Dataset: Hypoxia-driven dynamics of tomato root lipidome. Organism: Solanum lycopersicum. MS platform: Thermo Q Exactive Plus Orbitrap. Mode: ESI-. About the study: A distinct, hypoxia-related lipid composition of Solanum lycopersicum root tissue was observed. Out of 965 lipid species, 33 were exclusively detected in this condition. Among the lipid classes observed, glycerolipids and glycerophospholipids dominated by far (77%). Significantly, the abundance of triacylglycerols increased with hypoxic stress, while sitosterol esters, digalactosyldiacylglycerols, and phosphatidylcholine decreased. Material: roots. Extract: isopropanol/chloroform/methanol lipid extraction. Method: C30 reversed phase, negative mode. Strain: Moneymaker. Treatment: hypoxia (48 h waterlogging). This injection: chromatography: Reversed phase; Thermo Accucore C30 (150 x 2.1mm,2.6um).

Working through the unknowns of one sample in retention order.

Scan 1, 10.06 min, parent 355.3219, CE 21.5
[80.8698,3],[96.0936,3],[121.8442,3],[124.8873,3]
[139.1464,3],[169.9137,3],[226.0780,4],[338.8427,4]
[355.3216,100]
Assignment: The ion is C22H43O3-. This scan alone may not settle the call.

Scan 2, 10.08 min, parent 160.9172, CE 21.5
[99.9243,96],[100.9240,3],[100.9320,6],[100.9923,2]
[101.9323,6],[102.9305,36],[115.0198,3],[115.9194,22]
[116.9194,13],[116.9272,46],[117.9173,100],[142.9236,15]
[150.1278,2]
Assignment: Reads as inorganic or metal-containing ion. The spectrum may be mixed.

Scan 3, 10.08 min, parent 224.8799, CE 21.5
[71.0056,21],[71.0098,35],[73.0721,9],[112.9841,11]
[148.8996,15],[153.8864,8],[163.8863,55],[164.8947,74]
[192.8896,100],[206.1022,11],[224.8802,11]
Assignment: Reads as inorganic or metal-containing ion.

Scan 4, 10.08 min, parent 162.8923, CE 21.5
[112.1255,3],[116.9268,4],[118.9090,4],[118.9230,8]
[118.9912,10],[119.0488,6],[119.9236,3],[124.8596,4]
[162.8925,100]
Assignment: Reads as inorganic or metal-containing ion. This scan alone may not settle the call.

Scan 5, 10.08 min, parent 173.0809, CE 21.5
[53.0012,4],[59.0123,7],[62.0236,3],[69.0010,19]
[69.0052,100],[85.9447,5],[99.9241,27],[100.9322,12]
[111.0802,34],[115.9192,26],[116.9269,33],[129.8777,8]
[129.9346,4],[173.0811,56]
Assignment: Reads as inorganic or metal-containing ion. This scan alone may not settle the call.

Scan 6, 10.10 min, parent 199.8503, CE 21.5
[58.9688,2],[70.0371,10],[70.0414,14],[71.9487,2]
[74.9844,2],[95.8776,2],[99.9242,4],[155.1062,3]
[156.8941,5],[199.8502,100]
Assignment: Reads as inorganic or metal-containing ion. This scan alone may not settle the call.

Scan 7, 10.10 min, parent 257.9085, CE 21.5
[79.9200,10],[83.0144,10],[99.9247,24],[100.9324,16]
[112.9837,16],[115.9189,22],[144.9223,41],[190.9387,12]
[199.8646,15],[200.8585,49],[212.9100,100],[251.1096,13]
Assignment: Reads as inorganic or metal-containing ion.

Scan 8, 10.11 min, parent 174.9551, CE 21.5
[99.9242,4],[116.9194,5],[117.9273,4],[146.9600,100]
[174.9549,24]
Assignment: Reads as inorganic or metal-containing ion.

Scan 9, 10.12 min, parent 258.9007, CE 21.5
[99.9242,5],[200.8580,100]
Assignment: Reads as inorganic or metal-containing ion. This scan alone may not settle the call.

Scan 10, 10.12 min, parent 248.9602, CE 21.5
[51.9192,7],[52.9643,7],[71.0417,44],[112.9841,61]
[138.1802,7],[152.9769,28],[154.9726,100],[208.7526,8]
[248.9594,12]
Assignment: Reads as inorganic or metal-containing ion.

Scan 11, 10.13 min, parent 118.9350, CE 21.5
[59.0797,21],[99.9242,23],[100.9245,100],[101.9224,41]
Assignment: Reads as inorganic or metal-containing ion. This scan alone may not settle the call. The spectrum may be mixed.

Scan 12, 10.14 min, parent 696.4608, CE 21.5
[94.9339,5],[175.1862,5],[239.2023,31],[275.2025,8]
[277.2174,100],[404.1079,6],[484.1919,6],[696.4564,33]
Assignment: Tentative composition C38H67NO8P-.
Fragment ions: 239.2023: C15H27O2-; 277.2174: C18H29O2-; 696.4564: C38H67NO8P- (precursor)

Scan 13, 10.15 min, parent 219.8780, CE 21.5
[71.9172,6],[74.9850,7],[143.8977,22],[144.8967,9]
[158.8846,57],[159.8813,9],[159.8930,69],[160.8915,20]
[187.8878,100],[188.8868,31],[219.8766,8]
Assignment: Reads as inorganic or metal-containing ion.

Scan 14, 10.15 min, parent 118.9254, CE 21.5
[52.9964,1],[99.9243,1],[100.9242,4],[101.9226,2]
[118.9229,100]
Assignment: Reads as inorganic or metal-containing ion.

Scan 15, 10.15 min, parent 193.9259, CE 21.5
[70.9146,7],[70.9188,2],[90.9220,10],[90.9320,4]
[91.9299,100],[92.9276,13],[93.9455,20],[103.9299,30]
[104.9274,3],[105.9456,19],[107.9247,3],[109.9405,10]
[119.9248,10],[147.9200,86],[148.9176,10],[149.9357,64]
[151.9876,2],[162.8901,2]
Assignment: Reads as inorganic or metal-containing ion.

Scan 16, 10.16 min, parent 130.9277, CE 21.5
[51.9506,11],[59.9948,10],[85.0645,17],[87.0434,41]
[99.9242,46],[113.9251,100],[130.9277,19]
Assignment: Reads as inorganic or metal-containing ion. The spectrum may be mixed.

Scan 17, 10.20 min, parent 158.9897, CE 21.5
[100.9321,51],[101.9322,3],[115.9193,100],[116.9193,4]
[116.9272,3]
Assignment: Reads as inorganic or metal-containing ion. The spectrum may be mixed.

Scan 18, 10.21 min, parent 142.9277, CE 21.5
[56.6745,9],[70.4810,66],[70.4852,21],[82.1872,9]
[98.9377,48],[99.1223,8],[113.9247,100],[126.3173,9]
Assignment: Reads as inorganic or metal-containing ion. This scan alone may not settle the call.

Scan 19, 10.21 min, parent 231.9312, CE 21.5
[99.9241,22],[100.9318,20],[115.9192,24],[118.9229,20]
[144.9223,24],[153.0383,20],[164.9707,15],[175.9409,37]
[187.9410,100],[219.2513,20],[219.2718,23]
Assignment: Reads as inorganic or metal-containing ion.

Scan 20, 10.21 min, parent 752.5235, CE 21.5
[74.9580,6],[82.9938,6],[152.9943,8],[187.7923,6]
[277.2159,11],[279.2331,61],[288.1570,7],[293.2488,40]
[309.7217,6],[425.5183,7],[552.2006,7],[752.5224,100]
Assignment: Tentative composition C42H75NO8P-.
Fragment ions: 277.2159: C18H29O2-; 279.2331: C18H31O2-; 288.1570: C10H27NO6P-; 293.2488: C19H33O2-; 752.5224: C42H75NO8P- (precursor)

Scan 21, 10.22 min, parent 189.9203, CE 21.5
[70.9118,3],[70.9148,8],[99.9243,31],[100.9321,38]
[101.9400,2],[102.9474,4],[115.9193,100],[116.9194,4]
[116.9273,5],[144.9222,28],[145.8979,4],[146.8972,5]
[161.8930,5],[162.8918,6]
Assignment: Reads as inorganic or metal-containing ion.

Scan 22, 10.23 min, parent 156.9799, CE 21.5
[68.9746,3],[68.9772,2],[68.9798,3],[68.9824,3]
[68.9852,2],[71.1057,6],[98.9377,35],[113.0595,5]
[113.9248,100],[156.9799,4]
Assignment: Reads as inorganic or metal-containing ion.

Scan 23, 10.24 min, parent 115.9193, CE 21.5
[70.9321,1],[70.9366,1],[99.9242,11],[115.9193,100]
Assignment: Reads as inorganic or metal-containing ion. This scan alone may not settle the call.

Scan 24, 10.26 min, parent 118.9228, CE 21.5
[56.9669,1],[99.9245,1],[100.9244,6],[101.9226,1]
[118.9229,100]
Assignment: Reads as inorganic or metal-containing ion.

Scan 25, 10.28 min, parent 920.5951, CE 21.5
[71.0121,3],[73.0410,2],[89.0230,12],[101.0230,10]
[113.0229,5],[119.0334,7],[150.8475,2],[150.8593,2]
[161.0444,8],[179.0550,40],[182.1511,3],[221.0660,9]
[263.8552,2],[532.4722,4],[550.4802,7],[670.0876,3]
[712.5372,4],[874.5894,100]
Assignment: Tentative composition C47H86NO16-.
Fragment ions: 161.0444: C6H9O5-; 179.0550: C6H11O6-; 221.0660: C8H13O7-; 532.4722: C34H62NO3-; 712.5372: C40H74NO9-; 874.5894: C46H84NO14- loss of CH2O2
